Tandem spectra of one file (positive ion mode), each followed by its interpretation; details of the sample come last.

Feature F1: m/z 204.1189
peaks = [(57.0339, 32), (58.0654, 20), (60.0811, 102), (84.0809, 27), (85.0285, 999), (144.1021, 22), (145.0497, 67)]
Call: No confident match or formula. The spectrum may be mixed. RT = 508 s CE 53.

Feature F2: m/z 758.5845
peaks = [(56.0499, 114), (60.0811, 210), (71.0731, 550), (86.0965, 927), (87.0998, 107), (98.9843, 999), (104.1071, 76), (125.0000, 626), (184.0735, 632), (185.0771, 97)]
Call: Fragments with one fitting formula: 104.1071 C5H14NO+, 86.0965 C5H12N+, 60.0811 C3H10N+, 56.0499 C3H6N+. RT = 510 s CE 53.

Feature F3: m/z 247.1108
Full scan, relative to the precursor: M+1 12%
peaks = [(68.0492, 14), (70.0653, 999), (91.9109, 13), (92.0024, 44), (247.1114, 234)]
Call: [M+H]+ of C10H18N2O3S; probably Prolyl-Methionine, CSCCC(NC(=O)C1CCCN1)C(=O)O or a near isomer. A better scan would help confirm this. Estimated probability 0.70. RT = 524 s CE 53.
Fragment ions: m/z 247.1114 C10H19N2O3S+ (precursor); m/z 70.0653 C4H8N+
Possible structures for C10H18N2O3S [M+H]+ (probability): 70% Prolyl-Methionine, CSCCC(NC(=O)C1CCCN1)C(=O)O; 30% something else

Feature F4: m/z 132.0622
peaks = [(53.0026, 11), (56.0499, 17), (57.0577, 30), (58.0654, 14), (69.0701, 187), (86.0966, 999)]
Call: Fragments with one fitting formula: 69.0701 C5H9+. The spectrum may be mixed. RT = 527 s CE 53.

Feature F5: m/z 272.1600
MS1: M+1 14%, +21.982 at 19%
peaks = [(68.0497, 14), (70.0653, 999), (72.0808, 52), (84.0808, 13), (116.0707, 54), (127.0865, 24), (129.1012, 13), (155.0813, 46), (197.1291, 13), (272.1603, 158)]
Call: [M+H]+ of C12H21N3O4; probably Pro-Val-Gly, CC(C)C(NC(=O)C1CCCN1)C(=O)NCC(=O)O or a near isomer. Estimated probability 0.78. RT = 585 s CE 53.
Fragment ions: m/z 272.1603 C12H22N3O4+ (precursor); m/z 155.0813 C7H11N2O2+; m/z 116.0707 C5H10NO2+; m/z 72.0808 C4H10N+; m/z 70.0653 C4H8N+
Possible structures for C12H21N3O4 [M+H]+ (probability): 78% Pro-Val-Gly, CC(C)C(NC(=O)C1CCCN1)C(=O)NCC(=O)O; 22% something else

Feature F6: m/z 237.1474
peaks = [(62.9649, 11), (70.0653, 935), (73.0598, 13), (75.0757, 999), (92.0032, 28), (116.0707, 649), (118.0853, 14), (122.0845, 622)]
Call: Fragments with one fitting formula: 70.0653 C4H8N+. Often a marker: 70.0653 (proline immonium); isomers are possible. RT = 611 s CE 53.

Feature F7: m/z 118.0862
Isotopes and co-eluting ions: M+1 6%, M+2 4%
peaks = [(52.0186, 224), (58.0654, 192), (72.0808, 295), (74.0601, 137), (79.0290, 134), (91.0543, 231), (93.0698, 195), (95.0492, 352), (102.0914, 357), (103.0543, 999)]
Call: Ion formula C5H12NO2+; adduct and structure open. May be an in-source fragment. Some main peaks are unassigned, so the spectrum may be mixed. RT = 626 s CE 53.

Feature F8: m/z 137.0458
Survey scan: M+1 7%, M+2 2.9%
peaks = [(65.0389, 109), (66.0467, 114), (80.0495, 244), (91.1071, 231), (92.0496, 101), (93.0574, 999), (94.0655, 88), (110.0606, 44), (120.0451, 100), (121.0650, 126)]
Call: Ion formula probably C5H5N4O+. RT = 632 s CE 53.

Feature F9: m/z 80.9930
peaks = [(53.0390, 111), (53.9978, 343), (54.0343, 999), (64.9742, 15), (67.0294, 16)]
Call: No annotation. The spectrum may be mixed. RT = 642 s CE 53.

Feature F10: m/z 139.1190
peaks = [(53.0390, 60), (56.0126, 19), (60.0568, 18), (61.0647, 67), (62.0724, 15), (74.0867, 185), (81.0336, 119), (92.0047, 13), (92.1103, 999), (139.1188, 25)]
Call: Unassigned. RT = 645 s CE 53.

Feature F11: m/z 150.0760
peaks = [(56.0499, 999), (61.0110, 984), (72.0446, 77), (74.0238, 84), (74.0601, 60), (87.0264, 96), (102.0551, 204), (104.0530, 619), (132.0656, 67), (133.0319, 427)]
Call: Ion C5H12NO4+, likely [M+H]+ of C5H11NO4; structure open. Some main peaks are unassigned, so the spectrum may be mixed. The spectrum may be mixed. RT = 648 s CE 53.

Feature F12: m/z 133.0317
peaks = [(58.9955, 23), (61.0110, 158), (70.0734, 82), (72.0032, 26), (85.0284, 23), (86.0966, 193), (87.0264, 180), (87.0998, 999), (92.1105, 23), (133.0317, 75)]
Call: Unassigned. The spectrum may be mixed. RT = 649 s CE 53.

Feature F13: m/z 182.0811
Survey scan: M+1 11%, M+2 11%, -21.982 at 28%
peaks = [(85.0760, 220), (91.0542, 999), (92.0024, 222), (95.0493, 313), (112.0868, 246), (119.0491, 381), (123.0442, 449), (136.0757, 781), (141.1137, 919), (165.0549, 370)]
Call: [M+H]+ of C9H11NO3; probably Tyrosine, NC(Cc1ccc(O)cc1)C(=O)O or a near isomer. Class: Carboxylic acids and derivatives. Estimated probability 0.87. RT = 735 s CE 53.
Fragment ions: m/z 165.0549 C9H9O3+ loss of NH3; m/z 136.0757 C8H10NO+ loss of CH2O2; m/z 123.0442 C7H7O2+ loss of C2H5NO; m/z 119.0491 C8H7O+ loss of CH5NO2; m/z 95.0493 C6H7O+ loss of C3H5NO2; m/z 91.0542 C7H7+ loss of C2H5NO3
Possible structures for C9H11NO3 [M+H]+ (probability): 44% Tyrosine, NC(Cc1ccc(O)cc1)C(=O)O; 56% something else

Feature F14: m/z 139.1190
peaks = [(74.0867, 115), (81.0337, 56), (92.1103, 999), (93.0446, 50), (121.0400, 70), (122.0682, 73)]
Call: Unassigned. RT = 780 s CE 53.

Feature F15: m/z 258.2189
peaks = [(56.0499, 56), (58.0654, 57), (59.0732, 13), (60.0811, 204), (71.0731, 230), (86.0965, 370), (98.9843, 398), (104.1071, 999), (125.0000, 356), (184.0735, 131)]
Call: Fragments with one fitting formula: 104.1071 C5H14NO+, 86.0965 C5H12N+, 60.0811 C3H10N+, 58.0654 C3H8N+, 56.0499 C3H6N+. Often a marker: 104.1071 (choline); isomers are possible. The spectrum may be mixed. RT = 812 s CE 53.

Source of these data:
Species: Mus musculus
Mass spectrometer: Thermo Q Exactive Orbitrap
Preparation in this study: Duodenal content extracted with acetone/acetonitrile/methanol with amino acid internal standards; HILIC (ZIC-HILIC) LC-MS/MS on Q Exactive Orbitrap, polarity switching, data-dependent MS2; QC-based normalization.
Sample: material: duodenum intestinal content; time: 4 h after injection; dose: 3 µg per mouse; treatment: intracerebroventricular leptin; sample source: Intestinal content
Dataset: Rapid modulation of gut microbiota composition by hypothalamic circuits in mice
